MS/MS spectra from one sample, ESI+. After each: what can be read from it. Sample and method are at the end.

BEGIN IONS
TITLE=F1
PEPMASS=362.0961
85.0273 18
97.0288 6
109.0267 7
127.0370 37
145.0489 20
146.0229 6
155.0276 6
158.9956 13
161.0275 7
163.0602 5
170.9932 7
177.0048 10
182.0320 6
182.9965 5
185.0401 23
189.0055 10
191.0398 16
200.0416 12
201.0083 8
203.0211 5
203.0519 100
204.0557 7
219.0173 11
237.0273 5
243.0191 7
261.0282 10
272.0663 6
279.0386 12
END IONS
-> Precursor loses C6H10O5 to 200.0416. By mass alone: 85.0273 C4H5O2+. Eluted at 0.4 min.

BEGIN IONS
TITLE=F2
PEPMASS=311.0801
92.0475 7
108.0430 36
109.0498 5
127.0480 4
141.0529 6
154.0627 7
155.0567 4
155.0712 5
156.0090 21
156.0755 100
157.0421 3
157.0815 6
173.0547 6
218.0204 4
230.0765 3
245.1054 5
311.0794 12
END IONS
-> [M+H]+ of C12H14N4O4S, probably Sulfadimethoxine, COc1cc(NS(=O)(=O)c2ccc(N)cc2)nc(OC)n1. Class: Benzene and substituted derivatives. Eluted at 4.4 min.
Peak formulas, by exact mass: m/z 108.0430 C6H6NO+; m/z 109.0498 C4H5N4+; m/z 141.0529 C7H9O3+; m/z 156.0090 C6H6NO2S+ (*S(=O)(=O)c1ccc(N)cc1); m/z 156.0755 C6H10N3O2+ (*Nc1cc(OC)nc(OC)n1); m/z 173.0547 C6H9N2O4+; m/z 218.0204 C6H8N3O4S+ (*S(=O)(=O)Nc1cc(OC)nc(OC)n1); m/z 311.0794 precursor
Possible structures for C12H14N4O4S [M+H]+ (probability): Sulfadimethoxine, COc1cc(NS(=O)(=O)c2ccc(N)cc2)nc(OC)n1, p=0.78; sulphamoprine, COc1cc(OC)nc(NS(=O)(=O)c2ccc(N)cc2)n1, p=0.09; Sulfadoxine, COc1ncnc(NS(=O)(=O)c2ccc(N)cc2)c1OC, p=0.05; none of these, p=0.08

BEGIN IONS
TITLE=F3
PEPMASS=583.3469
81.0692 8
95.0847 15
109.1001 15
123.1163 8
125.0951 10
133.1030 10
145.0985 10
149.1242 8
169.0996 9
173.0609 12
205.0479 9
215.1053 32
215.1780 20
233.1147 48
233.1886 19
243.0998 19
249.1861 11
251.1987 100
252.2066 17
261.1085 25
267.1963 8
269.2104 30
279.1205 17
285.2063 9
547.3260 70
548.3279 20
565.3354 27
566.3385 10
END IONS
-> Ion formula probably C31H51O10+. A better scan would help confirm this. Eluted at 5.0 min.
Peak formulas, by exact mass: m/z 81.0692 C6H9+; m/z 95.0847 C7H11+; m/z 109.1001 C8H13+; m/z 123.1163 C9H15+; m/z 125.0951 C8H13O+; m/z 169.0996 C13H13+; m/z 205.0479 C11H9O4+; m/z 215.1053 C14H15O2+; m/z 215.1780 C16H23+; m/z 233.1147 C14H17O3+; m/z 233.1886 C16H25O+; m/z 243.0998 C15H15O3+; m/z 261.1085 C15H17O4+; m/z 279.1205 C15H19O5+

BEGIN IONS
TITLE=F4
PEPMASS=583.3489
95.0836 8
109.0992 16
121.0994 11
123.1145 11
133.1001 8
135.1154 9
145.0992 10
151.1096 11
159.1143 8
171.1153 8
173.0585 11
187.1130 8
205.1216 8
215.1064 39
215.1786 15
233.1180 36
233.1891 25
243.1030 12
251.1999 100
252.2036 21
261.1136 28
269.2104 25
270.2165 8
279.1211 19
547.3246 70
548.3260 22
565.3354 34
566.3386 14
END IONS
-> Ion formula probably C31H51O10+. A better scan would help confirm this. Eluted at 5.1 min.

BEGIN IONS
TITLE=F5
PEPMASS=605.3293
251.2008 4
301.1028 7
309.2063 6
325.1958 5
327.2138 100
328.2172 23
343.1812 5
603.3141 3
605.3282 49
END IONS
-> Ion formula probably C31H50NaO10+. This ion alone may not settle the call. Eluted at 5.1 min.
Peak formulas, by exact mass: m/z 327.2138 C18H31O5+; m/z 605.3282 precursor

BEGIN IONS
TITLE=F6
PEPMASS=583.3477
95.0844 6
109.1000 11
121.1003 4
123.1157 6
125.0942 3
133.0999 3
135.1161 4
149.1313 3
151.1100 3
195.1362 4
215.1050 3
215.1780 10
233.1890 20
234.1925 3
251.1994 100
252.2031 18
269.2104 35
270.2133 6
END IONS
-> Ion formula probably C31H51O10+. Eluted at 5.2 min.
Peak formulas, by exact mass: m/z 95.0844 C7H11+; m/z 109.1000 C8H13+; m/z 123.1157 C9H15+; m/z 215.1780 C16H23+; m/z 233.1890 C16H25O+

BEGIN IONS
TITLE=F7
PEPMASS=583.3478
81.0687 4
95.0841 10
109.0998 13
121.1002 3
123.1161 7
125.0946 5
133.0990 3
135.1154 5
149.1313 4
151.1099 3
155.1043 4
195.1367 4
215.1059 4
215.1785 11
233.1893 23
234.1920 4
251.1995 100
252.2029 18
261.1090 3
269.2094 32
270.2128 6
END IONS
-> Ion formula probably C31H51O10+. Eluted at 5.2 min.
Peak formulas, by exact mass: m/z 95.0841 C7H11+; m/z 109.0998 C8H13+; m/z 123.1161 C9H15+; m/z 125.0946 C8H13O+; m/z 135.1154 C10H15+; m/z 149.1313 C11H17+; m/z 155.1043 C9H15O2+; m/z 215.1059 C14H15O2+; m/z 215.1785 C16H23+; m/z 269.2094 C16H29O3+

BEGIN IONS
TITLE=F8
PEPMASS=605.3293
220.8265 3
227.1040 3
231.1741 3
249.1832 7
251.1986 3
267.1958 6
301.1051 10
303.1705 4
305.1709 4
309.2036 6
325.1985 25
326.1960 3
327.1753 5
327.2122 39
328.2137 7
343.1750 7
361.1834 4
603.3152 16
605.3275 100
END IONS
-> Ion formula probably C31H50NaO10+. This ion alone may not settle the call. Eluted at 5.2 min.
Peak formulas, by exact mass: m/z 227.1040 C15H15O2+; m/z 249.1832 C16H25O2+; m/z 301.1051 C17H17O5+; m/z 309.2036 C18H29O4+; m/z 325.1985 C18H29O5+; m/z 361.1834 C17H29O8+; m/z 605.3275 precursor

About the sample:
Source given for the study: food metagenome
Acquired on: maXis
Run details: food category: food_source_plant; material: Candy_NFS; method: C18 reverse phase UHPLC, ESI positive, Bruker maXis impact HD; extract: ethanol-water (19:1); setting: solid material, frozen
Title: GFOP - Food - Beverage - Data set 1
MassIVE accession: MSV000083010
